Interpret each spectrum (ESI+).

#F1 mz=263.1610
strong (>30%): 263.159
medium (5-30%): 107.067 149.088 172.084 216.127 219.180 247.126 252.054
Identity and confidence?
The ion is C14H24NaO3+. This ion alone may not settle the call. RT 308 s.

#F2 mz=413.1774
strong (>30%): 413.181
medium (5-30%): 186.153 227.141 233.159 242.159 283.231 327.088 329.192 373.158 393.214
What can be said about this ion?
Not annotated. RT 227 s.

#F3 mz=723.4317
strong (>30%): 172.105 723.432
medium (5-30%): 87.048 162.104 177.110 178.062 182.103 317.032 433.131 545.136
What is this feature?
Ion formula probably C32H67O17+. This scan alone may not settle the call. RT 190 s.

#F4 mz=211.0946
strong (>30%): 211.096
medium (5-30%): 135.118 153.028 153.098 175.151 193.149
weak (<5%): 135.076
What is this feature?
Ion formula probably C11H15O4+. This ion alone may not settle the call. RT 234 s.

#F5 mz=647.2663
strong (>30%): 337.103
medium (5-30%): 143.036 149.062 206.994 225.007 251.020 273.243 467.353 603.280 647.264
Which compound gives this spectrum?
Mass differences fit CO2 to 603.280. RT 325 s.

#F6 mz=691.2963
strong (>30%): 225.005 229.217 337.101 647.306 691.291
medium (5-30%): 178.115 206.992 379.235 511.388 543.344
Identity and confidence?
Mass differences fit CO2 to 647.306. RT 327 s.

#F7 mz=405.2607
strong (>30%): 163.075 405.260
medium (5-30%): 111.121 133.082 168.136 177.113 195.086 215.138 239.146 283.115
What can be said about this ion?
Not annotated. RT 368 s.

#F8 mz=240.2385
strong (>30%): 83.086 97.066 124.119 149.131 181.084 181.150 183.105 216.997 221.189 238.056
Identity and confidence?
Unknown. RT 65 s.

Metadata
Source: Homo sapiens
Mass spectrometer: maXis
Preparation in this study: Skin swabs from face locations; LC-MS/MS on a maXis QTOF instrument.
Material: facial skin swab
Treatment: Colgate facial cleanser
Time: day 14, 84 hours after use
Dataset: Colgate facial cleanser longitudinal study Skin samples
Tags: Facial cleanser, skin, temporal
MassIVE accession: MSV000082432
